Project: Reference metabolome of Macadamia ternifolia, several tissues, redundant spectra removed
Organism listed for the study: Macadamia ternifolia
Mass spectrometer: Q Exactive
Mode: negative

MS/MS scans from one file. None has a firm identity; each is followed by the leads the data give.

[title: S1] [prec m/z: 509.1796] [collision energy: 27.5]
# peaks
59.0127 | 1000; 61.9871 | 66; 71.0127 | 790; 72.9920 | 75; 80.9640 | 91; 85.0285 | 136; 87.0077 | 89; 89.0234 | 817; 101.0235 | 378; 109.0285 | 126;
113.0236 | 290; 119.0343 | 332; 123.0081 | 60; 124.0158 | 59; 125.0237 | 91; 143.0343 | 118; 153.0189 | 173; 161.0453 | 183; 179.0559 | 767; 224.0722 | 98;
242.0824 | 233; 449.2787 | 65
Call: Not annotated.

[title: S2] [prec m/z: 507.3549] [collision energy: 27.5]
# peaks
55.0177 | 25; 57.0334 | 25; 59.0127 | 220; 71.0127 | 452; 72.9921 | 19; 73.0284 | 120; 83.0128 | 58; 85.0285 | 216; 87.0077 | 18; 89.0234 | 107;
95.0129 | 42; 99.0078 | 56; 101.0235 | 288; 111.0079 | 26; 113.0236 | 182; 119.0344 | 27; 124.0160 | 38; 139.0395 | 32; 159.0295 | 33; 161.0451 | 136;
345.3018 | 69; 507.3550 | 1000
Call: Losses from the precursor: C6H10O5 to 345.3018. Candidate ion formulas, none certain: C27H47N4O5- 0.14.

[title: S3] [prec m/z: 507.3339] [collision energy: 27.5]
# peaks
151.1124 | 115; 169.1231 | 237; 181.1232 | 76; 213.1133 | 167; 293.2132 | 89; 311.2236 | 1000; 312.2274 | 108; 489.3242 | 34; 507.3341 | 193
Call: Ion formula probably C29H47O7-.
Assigned peaks: 507.3341 C29H47O7- (precursor); 311.2236 C18H31O4- (loss of C11H16O3); 293.2132 C18H29O3-; 213.1133 C11H17O4-; 181.1232 C11H17O2-; 169.1231 C10H17O2-; 151.1124 C10H15O-
Chance of each structure for C29H48O7 [M-H]-: CCCCCC1OC1CC1OC1CCCCCCCC(=O)OCC1(CO)CC(=CCC(C)C)C(=O)O1, p=0.13; not listed, p=0.87

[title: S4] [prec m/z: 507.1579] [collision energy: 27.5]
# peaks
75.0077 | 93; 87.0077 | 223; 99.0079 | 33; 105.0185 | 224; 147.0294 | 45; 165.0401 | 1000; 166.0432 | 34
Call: Candidate ion formulas, none certain: C18H27N4O13- 0.19.

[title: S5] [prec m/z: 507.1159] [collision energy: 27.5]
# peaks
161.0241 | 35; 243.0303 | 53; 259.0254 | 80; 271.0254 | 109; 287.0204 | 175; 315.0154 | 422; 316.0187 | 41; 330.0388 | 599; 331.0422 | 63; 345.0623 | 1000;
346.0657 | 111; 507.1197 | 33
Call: [M-H]- of C23H24O13; a weak lead is COc1ccc(-c2oc3cc(OC4OC(CO)C(O)C(O)C4O)c(O)c(O)c3c(=O)c2OC)cc1O or something close to it. Class: Flavonoids.
Assigned peaks: 507.1197 C23H23O13- (precursor); 345.0623 C17H13O8- (loss of C6H10O5); 330.0388 C16H10O8-•; 259.0254 C13H7O6-; 243.0303 C13H7O5-

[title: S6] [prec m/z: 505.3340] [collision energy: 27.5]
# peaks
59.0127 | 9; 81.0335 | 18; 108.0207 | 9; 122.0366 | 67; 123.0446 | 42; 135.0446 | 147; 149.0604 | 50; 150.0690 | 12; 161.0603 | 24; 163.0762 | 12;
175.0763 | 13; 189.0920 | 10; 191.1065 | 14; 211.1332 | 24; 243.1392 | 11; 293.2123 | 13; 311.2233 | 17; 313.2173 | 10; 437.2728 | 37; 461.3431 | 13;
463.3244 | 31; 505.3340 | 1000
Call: Losses from the precursor: C2H2O to 463.3244, C5H8 to 437.2728. By mass alone: 122.0366 C5H4N3O-, 108.0207 C4H2N3O-.

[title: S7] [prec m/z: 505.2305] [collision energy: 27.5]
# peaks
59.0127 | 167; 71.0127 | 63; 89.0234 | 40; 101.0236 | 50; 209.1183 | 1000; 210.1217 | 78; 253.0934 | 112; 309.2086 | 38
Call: Ion formula probably C23H37O12-.
Assigned peaks: 253.0934 C9H17O8-; 209.1183 C12H17O3-

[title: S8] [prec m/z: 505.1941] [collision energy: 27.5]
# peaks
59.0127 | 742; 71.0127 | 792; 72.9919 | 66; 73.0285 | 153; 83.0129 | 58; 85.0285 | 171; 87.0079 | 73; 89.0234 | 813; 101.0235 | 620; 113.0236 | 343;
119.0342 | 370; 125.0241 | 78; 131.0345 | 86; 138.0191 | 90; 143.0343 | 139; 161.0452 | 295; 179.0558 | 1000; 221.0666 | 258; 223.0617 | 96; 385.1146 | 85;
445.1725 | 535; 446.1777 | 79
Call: Losses from the precursor: C2H4O2 to 445.1725. Candidate ion formulas, none certain: C23H29N4O9- 0.13.

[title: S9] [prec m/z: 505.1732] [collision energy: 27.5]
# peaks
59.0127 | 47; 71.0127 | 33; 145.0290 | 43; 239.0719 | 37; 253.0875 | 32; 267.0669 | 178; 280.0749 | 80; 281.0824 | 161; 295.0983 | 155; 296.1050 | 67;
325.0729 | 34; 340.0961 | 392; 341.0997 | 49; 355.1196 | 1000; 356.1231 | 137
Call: Ion C25H29O11-, likely [M-H]- of C25H30O11; structure open.
Assigned peaks: 355.1196 C20H19O6- (loss of C5H10O5); 340.0961 C19H16O6-•; 295.0983 C18H15O4-; 281.0824 C17H13O4-; 267.0669 C16H11O4-; 145.0290 C9H5O2-

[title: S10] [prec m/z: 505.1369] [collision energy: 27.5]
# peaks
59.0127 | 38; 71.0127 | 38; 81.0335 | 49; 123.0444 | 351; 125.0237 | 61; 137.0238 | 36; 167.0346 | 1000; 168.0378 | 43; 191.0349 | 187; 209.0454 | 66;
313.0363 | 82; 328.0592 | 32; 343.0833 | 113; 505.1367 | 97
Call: Ion formula probably C24H25O12-.
Assigned peaks: 505.1367 C24H25O12- (precursor); 343.0833 C18H15O7- (loss of C6H10O5); 313.0363 C16H9O7- (loss of C8H16O5); 209.0454 C10H9O5-; 191.0349 C10H7O4-; 167.0346 C8H7O4-; 125.0237 C6H5O3-

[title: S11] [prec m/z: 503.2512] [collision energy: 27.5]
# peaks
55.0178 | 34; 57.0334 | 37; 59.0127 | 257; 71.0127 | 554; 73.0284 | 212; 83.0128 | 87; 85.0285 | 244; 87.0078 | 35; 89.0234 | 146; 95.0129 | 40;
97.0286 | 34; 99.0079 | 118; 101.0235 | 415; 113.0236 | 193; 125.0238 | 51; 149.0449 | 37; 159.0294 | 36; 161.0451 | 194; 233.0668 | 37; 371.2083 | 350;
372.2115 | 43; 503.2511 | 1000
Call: Losses from the precursor: C5H8O4 to 371.2083. Candidate ion formulas, none certain: C25H35N4O7- 0.15.

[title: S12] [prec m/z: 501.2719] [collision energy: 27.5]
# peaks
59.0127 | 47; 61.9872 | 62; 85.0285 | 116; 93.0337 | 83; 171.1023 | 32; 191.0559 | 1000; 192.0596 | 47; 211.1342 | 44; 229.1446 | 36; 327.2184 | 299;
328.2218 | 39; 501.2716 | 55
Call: Ion formula probably C25H41O10-.
Assigned peaks: 501.2716 C25H41O10- (precursor); 327.2184 C18H31O5- (loss of C7H10O5); 211.1342 C12H19O3-; 191.0559 C7H11O6-

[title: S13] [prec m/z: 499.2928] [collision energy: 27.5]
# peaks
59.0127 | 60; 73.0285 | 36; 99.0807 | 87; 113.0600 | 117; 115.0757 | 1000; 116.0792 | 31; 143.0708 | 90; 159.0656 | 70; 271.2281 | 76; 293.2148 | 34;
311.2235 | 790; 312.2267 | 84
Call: Candidate ion formulas, none certain: C27H39N4O5- 0.18.

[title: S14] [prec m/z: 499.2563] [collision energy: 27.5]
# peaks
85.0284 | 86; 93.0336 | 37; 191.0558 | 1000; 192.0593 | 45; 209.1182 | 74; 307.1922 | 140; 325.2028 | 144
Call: Candidate ion formulas, none certain: C26H35N4O6- 0.20.

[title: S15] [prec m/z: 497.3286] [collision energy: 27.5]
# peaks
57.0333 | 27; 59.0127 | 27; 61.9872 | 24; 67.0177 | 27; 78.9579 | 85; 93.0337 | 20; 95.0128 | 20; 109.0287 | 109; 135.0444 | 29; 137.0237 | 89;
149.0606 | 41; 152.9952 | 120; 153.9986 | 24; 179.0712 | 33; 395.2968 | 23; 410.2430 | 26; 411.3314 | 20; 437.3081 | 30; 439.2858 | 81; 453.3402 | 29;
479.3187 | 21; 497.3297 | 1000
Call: Losses from the precursor: H2O to 479.3187, CO2 to 453.3402, C2H4O2 to 437.3081.

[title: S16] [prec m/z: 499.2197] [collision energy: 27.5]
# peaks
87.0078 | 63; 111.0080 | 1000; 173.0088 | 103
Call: Candidate ion formulas, none certain: C25H31N4O7- 0.14.

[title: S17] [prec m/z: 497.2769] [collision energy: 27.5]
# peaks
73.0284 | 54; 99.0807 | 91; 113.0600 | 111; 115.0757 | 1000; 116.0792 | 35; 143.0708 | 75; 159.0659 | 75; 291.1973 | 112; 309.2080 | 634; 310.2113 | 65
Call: Candidate ion formulas, none certain: C27H37N4O5- 0.09.

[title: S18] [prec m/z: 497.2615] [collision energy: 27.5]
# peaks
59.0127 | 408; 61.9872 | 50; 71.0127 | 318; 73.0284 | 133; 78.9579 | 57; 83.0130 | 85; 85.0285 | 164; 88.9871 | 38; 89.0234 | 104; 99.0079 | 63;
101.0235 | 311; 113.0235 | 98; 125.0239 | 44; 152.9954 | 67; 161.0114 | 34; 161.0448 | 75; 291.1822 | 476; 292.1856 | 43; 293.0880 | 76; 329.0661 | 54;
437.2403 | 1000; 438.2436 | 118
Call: Losses from the precursor: C2H4O2 to 437.2403. Candidate ion formulas, none certain: C23H37N4O8- 0.13.

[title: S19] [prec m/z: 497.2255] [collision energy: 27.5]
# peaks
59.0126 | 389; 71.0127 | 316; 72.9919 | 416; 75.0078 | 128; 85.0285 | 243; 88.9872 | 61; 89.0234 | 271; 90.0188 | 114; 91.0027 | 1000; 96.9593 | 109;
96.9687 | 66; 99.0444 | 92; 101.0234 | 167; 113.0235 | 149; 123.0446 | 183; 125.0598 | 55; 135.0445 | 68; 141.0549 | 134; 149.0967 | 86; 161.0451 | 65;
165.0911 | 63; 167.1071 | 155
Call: The ion is C21H37O13-.

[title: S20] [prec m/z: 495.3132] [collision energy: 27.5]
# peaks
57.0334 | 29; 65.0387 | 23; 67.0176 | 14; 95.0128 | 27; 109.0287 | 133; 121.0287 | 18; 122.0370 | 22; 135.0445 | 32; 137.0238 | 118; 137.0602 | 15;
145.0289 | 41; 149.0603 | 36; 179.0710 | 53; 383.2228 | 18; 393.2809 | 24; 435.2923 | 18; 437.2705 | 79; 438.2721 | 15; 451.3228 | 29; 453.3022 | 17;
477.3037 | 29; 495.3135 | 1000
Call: Losses from the precursor: H2O to 477.3037, C2H2O to 453.3022, CO2 to 451.3228, C2H4O2 to 435.2923.

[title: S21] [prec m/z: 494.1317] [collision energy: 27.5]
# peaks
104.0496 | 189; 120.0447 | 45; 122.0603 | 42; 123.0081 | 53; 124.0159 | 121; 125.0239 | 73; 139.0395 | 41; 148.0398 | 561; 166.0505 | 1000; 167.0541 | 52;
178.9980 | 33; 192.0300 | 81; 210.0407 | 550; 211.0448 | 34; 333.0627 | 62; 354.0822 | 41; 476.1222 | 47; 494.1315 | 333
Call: Ion formula probably C22H24NO12-.
Assigned peaks: 494.1315 C22H24NO12- (precursor); 476.1222 C22H22NO11- (loss of H2O); 333.0627 C16H13O8- (loss of C6H11NO4); 210.0407 C9H8NO5-; 192.0300 C9H6NO4-; 166.0505 C8H8NO3-; 148.0398 C8H6NO2-; 139.0395 C7H7O3-; 125.0239 C6H5O3-; 124.0159 C6H4O3-•

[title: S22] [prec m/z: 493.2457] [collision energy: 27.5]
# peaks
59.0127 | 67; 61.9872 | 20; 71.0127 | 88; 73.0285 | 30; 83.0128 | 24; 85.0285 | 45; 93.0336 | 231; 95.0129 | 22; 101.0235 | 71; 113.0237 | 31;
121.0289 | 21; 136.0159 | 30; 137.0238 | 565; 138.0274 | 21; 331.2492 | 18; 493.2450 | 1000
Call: Candidate ion formulas, none certain: C27H33N4O5- 0.13.
